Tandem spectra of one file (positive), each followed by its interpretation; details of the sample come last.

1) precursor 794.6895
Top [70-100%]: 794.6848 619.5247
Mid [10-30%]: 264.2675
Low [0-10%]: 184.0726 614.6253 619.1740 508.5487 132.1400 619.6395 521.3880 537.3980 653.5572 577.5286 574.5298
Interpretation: Probably HexCer 42:1;O2, C48H93NO8, as [M+H-H2O]+. Retention 8.5 min.
Peaks: m/z 794.6848 precursor; m/z 619.5247 C39H71O5+; m/z 614.6253 C42H80NO+; m/z 264.2675 C18H34N+

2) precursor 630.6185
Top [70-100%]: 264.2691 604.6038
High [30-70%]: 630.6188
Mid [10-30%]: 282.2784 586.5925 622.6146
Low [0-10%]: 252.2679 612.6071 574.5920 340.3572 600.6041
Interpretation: Ion formula C42H80NO2+; adduct and structure open. A better scan would help confirm this. Retention 8.5 min.
Peaks: m/z 630.6188 precursor; m/z 612.6071 C42H78NO+ (H2O lost); m/z 604.6038 C40H78NO2+ (C2H2 lost); m/z 586.5925 C40H76NO+ (C2H4O lost); m/z 282.2784 C18H36NO+; m/z 264.2691 C18H34N+; m/z 252.2679 C17H34N+

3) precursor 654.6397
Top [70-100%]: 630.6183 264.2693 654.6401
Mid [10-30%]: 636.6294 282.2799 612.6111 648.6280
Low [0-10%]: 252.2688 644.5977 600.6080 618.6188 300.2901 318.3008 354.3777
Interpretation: Tentative composition C41H84NO4+. Likely class: Sphingolipids. Retention 8.5 min.
Peaks: m/z 654.6401 precursor; m/z 636.6294 C41H82NO3+ (H2O lost); m/z 282.2799 C18H36NO+; m/z 264.2693 C18H34N+; m/z 252.2688 C17H34N+

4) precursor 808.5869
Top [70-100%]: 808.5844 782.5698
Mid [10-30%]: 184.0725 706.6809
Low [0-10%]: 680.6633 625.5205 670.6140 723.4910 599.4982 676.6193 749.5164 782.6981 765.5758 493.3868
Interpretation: Ion formula C44H84NNaO8P+; adduct and structure open. Retention 8.5 min.

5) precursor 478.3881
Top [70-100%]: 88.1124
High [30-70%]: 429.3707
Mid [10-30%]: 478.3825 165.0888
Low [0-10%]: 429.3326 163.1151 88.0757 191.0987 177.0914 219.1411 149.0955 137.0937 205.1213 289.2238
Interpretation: Tentative composition C29H52NO4+. Retention 8.5 min.
Peaks: m/z 88.1124 C5H14N+

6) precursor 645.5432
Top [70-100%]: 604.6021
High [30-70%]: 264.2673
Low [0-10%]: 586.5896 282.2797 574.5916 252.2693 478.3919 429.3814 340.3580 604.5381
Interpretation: Ion formula C39H74NaO5+; adduct and structure open. Another ion of the same compound would help confirm this. Retention 8.5 min.

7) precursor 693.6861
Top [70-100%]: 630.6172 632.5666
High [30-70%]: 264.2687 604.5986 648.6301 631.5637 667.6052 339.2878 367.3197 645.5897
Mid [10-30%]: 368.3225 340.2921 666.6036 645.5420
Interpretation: Tentative composition C44H89N2O3+. A better scan would help confirm this. Retention 8.5 min.
Peaks: m/z 648.6301 C42H82NO3+ (C2H7N lost); m/z 630.6172 C42H80NO2+ (C2H9NO lost); m/z 604.5986 C40H78NO2+ (C4H11NO lost); m/z 367.3197 C23H43O3+; m/z 339.2878 C21H39O3+; m/z 264.2687 C18H34N+

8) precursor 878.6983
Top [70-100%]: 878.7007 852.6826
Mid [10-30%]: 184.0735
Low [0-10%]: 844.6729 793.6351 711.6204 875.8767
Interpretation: Tentative composition C52H97NO7P+. A better scan would help confirm this. Retention 8.6 min.
Peaks: m/z 878.7007 precursor; m/z 852.6826 C50H95NO7P+ (C2H2 lost); m/z 184.0735 C5H15NO4P+

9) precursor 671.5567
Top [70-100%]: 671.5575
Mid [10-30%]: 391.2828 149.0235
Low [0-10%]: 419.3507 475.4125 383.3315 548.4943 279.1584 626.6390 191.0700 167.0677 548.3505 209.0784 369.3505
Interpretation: Tentative composition C41H76NaO5+. Retention 8.6 min.
Peaks: m/z 671.5575 precursor; m/z 383.3315 C25H44NaO+; m/z 209.0784 C9H14NaO4+; m/z 191.0700 C11H11O3+; m/z 167.0677 C7H12NaO3+; m/z 149.0235 C8H5O3+

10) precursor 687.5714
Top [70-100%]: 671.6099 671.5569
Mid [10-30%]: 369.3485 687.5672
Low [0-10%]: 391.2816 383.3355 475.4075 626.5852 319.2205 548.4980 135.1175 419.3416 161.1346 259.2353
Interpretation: Tentative composition C47H75O3+. A better scan would help confirm this. Some main peaks are unassigned, so the spectrum may be mixed. Retention 8.6 min.

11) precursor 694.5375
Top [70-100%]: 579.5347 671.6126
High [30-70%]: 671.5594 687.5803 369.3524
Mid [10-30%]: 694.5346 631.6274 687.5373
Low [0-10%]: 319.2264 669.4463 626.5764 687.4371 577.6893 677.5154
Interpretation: Ion formula C37H77NO8P+; adduct and structure open. Some main peaks are unassigned, so the spectrum may be mixed. Retention 8.6 min.

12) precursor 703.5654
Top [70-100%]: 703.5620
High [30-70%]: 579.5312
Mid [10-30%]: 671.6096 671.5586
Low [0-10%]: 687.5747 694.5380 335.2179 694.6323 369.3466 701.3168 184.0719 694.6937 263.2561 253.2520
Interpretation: Ion formula C45H76NaO4+; adduct and structure open. Another ion of the same compound would help confirm this. Retention 8.6 min.

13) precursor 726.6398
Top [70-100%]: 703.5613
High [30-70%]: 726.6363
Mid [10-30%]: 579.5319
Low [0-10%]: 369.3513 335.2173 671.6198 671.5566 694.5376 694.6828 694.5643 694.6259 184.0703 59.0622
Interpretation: Tentative composition C47H84NO4+. A better scan would help confirm this. Some main peaks are unassigned, so the spectrum may be mixed. Retention 8.6 min.

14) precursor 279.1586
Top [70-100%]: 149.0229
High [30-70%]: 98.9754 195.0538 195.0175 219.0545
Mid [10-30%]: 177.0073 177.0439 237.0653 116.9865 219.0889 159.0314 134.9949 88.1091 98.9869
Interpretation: C16H23O4+; most likely C16H22O4 as [M+H]+. No structure assigned. Some main peaks are unassigned, so the spectrum may be mixed. Retention 8.7 min.

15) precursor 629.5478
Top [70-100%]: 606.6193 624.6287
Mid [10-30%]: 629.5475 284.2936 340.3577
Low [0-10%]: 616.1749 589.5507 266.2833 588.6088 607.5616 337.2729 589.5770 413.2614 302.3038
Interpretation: Likely inorganic or metal-containing ion. Retention 8.7 min.

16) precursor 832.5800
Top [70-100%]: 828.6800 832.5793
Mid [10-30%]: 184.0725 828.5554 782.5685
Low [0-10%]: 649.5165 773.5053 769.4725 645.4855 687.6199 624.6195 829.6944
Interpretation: Tentative composition C46H84NNaO8P+. A better scan would help confirm this. Retention 8.7 min.

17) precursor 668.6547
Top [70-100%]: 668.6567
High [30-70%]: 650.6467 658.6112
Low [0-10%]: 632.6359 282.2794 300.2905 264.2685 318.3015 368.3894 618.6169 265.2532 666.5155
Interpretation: A weak lead: Cer 42:0;O3, C42H85NO4, [M+H]+. Retention 8.7 min.
Peaks: m/z 668.6567 precursor; m/z 650.6467 C42H84NO3+ (H2O lost); m/z 632.6359 C42H82NO2+ (2 H2O lost); m/z 368.3894 C24H50NO+; m/z 318.3015 C18H40NO3+; m/z 300.2905 C18H38NO2+; m/z 282.2794 C18H36NO+; m/z 264.2685 C18H34N+

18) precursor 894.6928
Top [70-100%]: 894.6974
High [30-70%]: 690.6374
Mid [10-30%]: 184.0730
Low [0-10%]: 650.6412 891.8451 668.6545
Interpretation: A weak lead: PC 44:4, C52H96NO8P, [M+H]+. A better scan would help confirm this. Retention 8.7 min.
Peaks: m/z 894.6974 precursor; m/z 184.0730 C5H15NO4P+

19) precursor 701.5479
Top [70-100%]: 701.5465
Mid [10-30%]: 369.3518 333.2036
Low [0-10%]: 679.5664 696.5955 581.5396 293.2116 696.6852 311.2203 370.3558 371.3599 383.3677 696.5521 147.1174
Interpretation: Tentative composition C45H74NaO4+. Another ion of the same compound would help confirm this. Retention 8.7 min.

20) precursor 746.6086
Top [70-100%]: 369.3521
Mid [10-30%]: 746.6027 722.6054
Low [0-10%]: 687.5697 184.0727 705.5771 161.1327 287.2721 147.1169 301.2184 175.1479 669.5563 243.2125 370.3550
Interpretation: Probably CE 22:6;O2, C49H76O4, as [M+NH4]+. Retention 8.8 min.
Peaks: m/z 746.6027 precursor; m/z 687.5697 C47H75O3+ (C2H5NO lost); m/z 369.3521 C27H45+

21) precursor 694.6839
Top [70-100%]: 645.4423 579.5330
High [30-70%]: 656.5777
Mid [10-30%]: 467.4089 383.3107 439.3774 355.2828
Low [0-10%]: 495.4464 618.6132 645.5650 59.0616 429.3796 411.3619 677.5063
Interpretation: Likely inorganic or metal-containing ion. A better scan would help confirm this. Retention 8.8 min.

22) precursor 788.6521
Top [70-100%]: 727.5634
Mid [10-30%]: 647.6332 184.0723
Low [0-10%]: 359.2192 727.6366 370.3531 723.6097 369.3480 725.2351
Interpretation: Tentative composition C45H91NO7P+. Some main peaks are unassigned, so the spectrum may be mixed. Retention 8.8 min.

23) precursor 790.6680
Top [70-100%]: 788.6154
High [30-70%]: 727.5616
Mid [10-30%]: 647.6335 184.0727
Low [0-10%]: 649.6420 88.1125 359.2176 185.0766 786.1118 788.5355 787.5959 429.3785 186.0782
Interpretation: Tentative composition C45H93NO7P+. Some main peaks are unassigned, so the spectrum may be mixed. Retention 8.8 min.

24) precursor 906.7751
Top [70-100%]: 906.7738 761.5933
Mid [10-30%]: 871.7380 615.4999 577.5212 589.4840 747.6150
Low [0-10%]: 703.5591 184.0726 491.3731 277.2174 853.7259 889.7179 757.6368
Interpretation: Ion formula C55H104NO8+; adduct and structure open. A better scan would help confirm this. Retention 8.8 min.

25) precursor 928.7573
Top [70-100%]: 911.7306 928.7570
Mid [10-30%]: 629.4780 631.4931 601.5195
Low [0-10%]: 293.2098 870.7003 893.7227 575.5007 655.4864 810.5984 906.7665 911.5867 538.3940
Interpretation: C57H102NO8+; most likely C57H98O8 as [M+NH4]+. No structure assigned. Likely class: Glycerolipids. Retention 8.9 min.
Peaks: m/z 928.7570 precursor; m/z 911.7306 C57H99O8+ (NH3 lost); m/z 893.7227 C57H97O7+ (H2O + NH3 lost); m/z 631.4931 C39H67O6+; m/z 629.4780 C39H65O6+; m/z 601.5195 C39H69O4+; m/z 575.5007 C37H67O4+; m/z 293.2098 C18H29O3+

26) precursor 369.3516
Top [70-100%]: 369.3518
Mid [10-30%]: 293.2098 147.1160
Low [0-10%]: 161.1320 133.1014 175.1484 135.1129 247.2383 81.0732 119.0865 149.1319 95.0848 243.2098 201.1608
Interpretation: Ion formula C27H45+; adduct and structure open. Likely class: Steroids and steroid derivatives. Possibly formed in the source. Retention 8.9 min.
Peaks: m/z 369.3518 precursor; m/z 243.2098 C18H27+; m/z 175.1484 C13H19+; m/z 161.1320 C12H17+; m/z 149.1319 C11H17+; m/z 147.1160 C11H15+; m/z 133.1014 C10H13+; m/z 119.0865 C9H11+; m/z 95.0848 C7H11+

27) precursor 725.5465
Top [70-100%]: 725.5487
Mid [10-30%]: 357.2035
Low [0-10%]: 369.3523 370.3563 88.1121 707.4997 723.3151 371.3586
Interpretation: [M+Na]+ of C47H74O4; best candidate, uncertain: CCCCCC(O)C=CC1C(=O)C=CC1CC=CCCCC(=O)OC1CCC2(C)C(=CCC3C2CCC2(C)C(C(C)CCCC(C)C)CCC32)C1. Retention 8.9 min.
Ranked candidates for C47H74O4 [M+Na]+: 70% CCCCCC(O)C=CC1C(=O)C=CC1CC=CCCCC(=O)OC1CCC2(C)C(=CCC3C2CCC2(C)C(C(C)CCCC(C)C)CCC32)C1; 30% something else

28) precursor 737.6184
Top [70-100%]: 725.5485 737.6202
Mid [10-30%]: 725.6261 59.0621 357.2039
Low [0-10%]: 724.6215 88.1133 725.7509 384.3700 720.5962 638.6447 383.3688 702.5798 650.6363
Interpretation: Tentative composition C47H81N2O4+. Another ion of the same compound would help confirm this. Retention 8.9 min.

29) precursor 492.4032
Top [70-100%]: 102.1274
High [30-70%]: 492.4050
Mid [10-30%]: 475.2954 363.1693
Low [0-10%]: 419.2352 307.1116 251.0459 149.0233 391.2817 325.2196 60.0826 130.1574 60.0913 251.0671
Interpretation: Tentative composition C30H54NO4+. A better scan would help confirm this. Retention 8.9 min.

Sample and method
Source: Mus musculus
Study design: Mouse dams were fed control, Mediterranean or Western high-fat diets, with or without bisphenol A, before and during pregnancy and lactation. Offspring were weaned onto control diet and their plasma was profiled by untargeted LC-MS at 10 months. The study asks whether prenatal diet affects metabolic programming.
Sample: material: plasma; time: 10 months; treatment: maternal Western diet plus BPA
Data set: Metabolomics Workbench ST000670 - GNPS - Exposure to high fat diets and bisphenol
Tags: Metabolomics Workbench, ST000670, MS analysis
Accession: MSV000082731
